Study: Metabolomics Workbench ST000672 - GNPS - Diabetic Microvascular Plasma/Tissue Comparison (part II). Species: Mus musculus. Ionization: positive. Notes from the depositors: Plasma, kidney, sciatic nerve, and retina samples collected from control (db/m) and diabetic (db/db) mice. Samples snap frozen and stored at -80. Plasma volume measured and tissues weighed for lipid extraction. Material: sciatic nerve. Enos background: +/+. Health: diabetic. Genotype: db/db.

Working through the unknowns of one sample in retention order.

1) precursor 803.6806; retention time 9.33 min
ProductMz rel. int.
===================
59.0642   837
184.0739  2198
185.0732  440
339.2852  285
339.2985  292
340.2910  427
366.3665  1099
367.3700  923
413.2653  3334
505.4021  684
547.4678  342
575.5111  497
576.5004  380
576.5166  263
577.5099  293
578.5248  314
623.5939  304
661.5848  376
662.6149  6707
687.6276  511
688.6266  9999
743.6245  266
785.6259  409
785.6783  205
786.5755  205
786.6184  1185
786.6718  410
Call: Best ion formula, uncertain: C49H91N2O6+. Another ion of the same compound would help confirm this. Estimated probability 0.77.

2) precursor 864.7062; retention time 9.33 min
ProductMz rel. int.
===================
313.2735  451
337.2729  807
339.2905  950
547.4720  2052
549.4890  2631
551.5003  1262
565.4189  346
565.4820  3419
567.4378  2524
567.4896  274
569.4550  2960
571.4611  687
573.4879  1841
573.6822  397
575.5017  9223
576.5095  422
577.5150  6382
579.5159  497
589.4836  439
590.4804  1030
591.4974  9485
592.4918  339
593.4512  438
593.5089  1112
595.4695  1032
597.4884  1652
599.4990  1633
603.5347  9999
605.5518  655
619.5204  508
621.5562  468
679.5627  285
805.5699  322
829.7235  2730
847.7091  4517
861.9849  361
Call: Best ion formula, uncertain: C55H94NO6+. Estimated probability 0.84.

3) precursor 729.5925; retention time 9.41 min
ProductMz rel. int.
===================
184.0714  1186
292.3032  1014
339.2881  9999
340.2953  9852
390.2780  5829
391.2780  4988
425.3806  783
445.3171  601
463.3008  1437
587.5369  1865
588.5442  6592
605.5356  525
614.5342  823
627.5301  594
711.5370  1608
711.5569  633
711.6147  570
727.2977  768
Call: Best ion formula, uncertain: C44H82NaO6+.

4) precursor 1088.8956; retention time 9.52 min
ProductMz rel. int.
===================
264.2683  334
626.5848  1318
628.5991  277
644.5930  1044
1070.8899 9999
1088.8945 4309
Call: Losses from the precursor: H2O to 1070.8899. Likely formula C66H121NO10 ([M+H]+, ion C66H122NO10+). Estimated probability 0.78.
Candidates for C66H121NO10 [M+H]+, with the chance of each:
CCCCCC=CCC=CCCCCCCCCCCCCC(O)C(=O)NC(COC1OC(CO)C(O)C(O)C1OC(=O)CCCCCCCCCC=CCCCCCC)C(O)C=CCCCCCCCCCCCCC 0.28
CCCCCC=CCC=CCCCCCCCCCCCCCCC(O)C(=O)NC(COC1OC(CO)C(O)C(O)C1OC(=O)CCCCCCCCCC=CCCCCCC)C(O)C=CCCCCCCCCCCC 0.04
other 0.68

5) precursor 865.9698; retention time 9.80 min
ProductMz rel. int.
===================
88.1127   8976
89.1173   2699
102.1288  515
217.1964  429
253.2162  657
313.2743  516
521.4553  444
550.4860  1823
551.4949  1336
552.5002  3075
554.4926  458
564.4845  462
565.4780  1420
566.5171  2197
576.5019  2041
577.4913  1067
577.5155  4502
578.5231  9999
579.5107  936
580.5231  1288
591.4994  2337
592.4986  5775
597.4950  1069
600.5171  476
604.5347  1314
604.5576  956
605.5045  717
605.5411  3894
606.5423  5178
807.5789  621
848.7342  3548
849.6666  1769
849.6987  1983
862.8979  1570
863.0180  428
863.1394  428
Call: Fragments with one fitting formula: 102.1288 C6H16N+, 88.1127 C5H14N+. Formula: undetermined. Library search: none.

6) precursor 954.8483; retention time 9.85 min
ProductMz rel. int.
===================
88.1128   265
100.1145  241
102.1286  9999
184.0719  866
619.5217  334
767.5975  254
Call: Best ion formula, uncertain: C61H112NO6+. Estimated probability 0.55.

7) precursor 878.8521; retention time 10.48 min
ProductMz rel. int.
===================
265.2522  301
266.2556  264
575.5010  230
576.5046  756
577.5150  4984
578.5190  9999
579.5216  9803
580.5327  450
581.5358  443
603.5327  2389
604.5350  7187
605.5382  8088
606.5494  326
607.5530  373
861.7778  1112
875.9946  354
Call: Best ion formula, uncertain: C56H112NO5+. Much of the strong signal is not assigned to this ion.

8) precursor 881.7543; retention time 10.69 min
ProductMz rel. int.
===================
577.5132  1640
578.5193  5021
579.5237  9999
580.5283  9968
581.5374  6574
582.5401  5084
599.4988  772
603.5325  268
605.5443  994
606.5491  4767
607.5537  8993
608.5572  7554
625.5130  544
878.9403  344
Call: Best ion formula, uncertain: C55H102NaO6+. Another ion of the same compound would help confirm this.

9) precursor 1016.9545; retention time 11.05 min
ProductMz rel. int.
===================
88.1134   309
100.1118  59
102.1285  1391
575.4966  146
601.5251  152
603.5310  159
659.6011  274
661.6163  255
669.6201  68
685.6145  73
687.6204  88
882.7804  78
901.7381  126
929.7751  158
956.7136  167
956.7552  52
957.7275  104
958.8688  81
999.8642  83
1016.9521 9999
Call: Best ion formula, uncertain: C65H126NO6+. Estimated probability 0.84.

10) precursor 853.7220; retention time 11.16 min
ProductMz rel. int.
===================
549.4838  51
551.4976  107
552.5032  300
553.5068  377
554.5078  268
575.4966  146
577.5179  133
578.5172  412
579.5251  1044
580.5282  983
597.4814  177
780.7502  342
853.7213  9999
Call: The ion is C53H98NaO6+. Another ion of the same compound would help confirm this.

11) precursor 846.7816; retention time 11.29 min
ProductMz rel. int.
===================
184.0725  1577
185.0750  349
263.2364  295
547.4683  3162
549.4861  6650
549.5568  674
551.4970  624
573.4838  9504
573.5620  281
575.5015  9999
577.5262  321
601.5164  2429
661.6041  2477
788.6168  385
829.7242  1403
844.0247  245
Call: Best ion formula, uncertain: C54H104NO5+. Estimated probability 0.54.

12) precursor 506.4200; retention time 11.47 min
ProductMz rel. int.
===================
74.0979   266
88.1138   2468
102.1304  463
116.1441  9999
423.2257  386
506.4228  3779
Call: Fragments with one fitting formula: 116.1441 C7H18N+. Ranked ion formulas (unconfirmed): C31H56NO4+ (43% of fragment height). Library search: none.

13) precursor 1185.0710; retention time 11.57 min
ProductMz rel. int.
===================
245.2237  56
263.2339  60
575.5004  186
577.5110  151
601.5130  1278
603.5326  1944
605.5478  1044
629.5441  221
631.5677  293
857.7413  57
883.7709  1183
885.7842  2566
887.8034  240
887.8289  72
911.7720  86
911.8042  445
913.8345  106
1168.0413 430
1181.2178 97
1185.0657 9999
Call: Losses from the precursor: NH3 to 1168.0413. Best ion formula, uncertain: C75H140NO8+. The selected precursor is its M+2 isotope peak.

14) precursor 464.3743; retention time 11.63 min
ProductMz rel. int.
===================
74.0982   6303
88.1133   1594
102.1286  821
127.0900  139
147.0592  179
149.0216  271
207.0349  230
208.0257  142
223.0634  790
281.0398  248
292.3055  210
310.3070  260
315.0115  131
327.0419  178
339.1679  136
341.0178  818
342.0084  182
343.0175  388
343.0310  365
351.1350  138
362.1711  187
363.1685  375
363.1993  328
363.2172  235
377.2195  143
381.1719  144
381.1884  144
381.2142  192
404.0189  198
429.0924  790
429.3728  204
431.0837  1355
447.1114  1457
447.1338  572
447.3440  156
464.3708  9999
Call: Best ion formula, uncertain: C28H50NO4+. A better scan would help confirm this.

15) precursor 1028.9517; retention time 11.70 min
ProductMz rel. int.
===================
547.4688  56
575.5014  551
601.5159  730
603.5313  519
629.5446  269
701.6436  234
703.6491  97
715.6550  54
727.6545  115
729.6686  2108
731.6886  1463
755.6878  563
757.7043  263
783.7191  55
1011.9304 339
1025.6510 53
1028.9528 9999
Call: Losses from the precursor: NH3 to 1011.9304. The ion is C66H126NO6+. Estimated probability 0.99.

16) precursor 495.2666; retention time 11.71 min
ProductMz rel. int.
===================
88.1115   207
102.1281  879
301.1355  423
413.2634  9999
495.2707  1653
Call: Fragments with one fitting formula: 102.1281 C6H16N+. Ranked ion formulas (unconfirmed): C29H39N2O3S+ (88% of fragment height). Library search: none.
